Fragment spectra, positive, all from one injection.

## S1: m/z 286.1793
VS 50-100%: 175.0618 [C10H9NO2+•], 186.0540 [C11H8NO2+], 286.1799 [C18H24NO2+ precursor]
S 20-50%: 188.0715
M 5-20%: 146.0588, 159.0692, 174.0545 [C10H8NO2+], 176.0674, 187.0581, 189.0802, 200.0690, 202.0872
W 0-5%: 83.0482 [C5H7O+], 107.0912, 132.0439 [C8H6NO+], 147.0672, 162.0546, 173.0832, 175.0174, 198.0947, 201.0793, 210.0793
Result: Likely formula C18H23NO2 ([M+H]+, ion C18H24NO2+). Class: Quinolines and derivatives. A better scan would help confirm this. Confidence 0.90. It comes off at 9.6 min.
Chance of each structure for C18H23NO2 [M+H]+: 1-hydroxy-2-(non-1-en-1-yl)quinolin-4-one, CCCCCCCC=Cc1cc(=O)c2ccccc2n1O 28%; CCCCCCCC=Cc1[nH]c2ccccc2c(=O)c1O (in silico) 11%; other 61%

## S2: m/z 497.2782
VS 50-100%: 497.2769 [C24H41N4O5S+ precursor]
S 20-50%: 441.2130
M 5-20%: 111.0784, 131.0686, 135.0695, 151.1482 [C11H19+], 152.0225, 203.0693 [C12H11O3+], 211.0866, 232.0568, 257.1201 [C13H21O3S+], 260.1635 [C16H22NO2+], 288.1964 [C18H26NO2+], 293.1213 [C16H21O3S+], 295.1583, 301.1401, 302.0612, 304.2076 [C19H30NS+], 310.1005, 353.1748 [C17H27N3O3S+•], 479.2338, 479.5007
Result: Ion formula probably C24H41N4O5S+. A better scan would help confirm this. Confidence 0.74. It comes off at 9.7 min.

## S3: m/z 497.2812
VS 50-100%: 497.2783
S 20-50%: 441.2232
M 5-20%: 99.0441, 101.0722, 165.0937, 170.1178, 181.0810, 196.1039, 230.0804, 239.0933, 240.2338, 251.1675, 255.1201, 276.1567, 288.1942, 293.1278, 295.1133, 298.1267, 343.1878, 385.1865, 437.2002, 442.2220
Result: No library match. No confident formula. By mass alone: 170.1178 C9H16NO2+, 99.0441 C5H7O2+. It comes off at 9.7 min.

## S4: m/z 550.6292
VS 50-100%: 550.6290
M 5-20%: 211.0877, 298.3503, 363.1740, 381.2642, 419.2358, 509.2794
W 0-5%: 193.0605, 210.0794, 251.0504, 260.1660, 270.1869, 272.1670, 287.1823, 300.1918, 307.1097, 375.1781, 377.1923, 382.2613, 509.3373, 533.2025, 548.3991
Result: Ion formula probably C38H80N+. A better scan would help confirm this. It comes off at 9.8 min.

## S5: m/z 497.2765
VS 50-100%: 497.2784 [C24H41N4O5S+ precursor]
M 5-20%: 268.0921 [C11H14N3O5+], 312.1609, 441.2139 [C20H33N4O5S+ loss of C4H8], 442.2242 [C20H34N4O5S+•], 495.2695, 495.3039
W 0-5%: 82.9446, 113.0933, 118.1201, 124.1090, 132.1054, 157.0852 [C8H13O3+], 173.9888, 195.0622, 235.1653 [C10H23N2O4+], 250.1053 [C11H14N4O3+•], 268.1617, 284.1654 [C18H22NO2+], 302.1813 [C18H26N2S+•], 391.2311, 459.2277
Result: Tentatively Cc1c(C)c(S(=O)(=O)NC(N)=NCCCC(N)C(=O)OC(C)(C)C)c(C)c2c1OC(C)(C)CC2 (C24H40N4O5S, [M+H]+). A better scan would help confirm this. Confidence 0.60. It comes off at 9.8 min.
Chance of each structure for C24H40N4O5S [M+H]+: Cc1c(C)c(S(=O)(=O)NC(N)=NCCCC(N)C(=O)OC(C)(C)C)c(C)c2c1OC(C)(C)CC2 60%; other 40%

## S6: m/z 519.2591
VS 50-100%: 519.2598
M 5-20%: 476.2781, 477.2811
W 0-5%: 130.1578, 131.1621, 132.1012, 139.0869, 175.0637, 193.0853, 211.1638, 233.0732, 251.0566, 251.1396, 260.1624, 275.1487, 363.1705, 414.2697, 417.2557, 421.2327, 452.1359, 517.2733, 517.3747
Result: Ion formula probably C24H40N4NaO5S+. This ion alone may not settle the call. It comes off at 9.8 min.

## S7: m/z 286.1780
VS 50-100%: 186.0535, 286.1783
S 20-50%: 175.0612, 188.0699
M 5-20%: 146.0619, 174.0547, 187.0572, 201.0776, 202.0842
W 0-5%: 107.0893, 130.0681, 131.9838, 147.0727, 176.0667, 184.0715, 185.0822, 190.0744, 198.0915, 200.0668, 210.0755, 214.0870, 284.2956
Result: Ion formula probably C18H24NO2+. A better scan would help confirm this. It comes off at 9.9 min.

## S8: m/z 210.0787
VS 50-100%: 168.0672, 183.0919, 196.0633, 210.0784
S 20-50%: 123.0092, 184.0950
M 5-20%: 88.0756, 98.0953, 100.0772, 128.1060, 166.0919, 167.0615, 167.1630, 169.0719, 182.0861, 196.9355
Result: Composition C7H16NO4S+; not identified further. A better scan would help confirm this. Some main peaks are unassigned, so the spectrum may be mixed. It comes off at 9.9 min.

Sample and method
Sample origin: Pseudomonas aeruginosa
MS platform: impact
Medium: SCFM3 artificial sputum medium
Strain: PAO1
Time: 72 h
Setting: static 24-well plate, 37 C
Porcine gastric mucin % w/v: 0.5
Data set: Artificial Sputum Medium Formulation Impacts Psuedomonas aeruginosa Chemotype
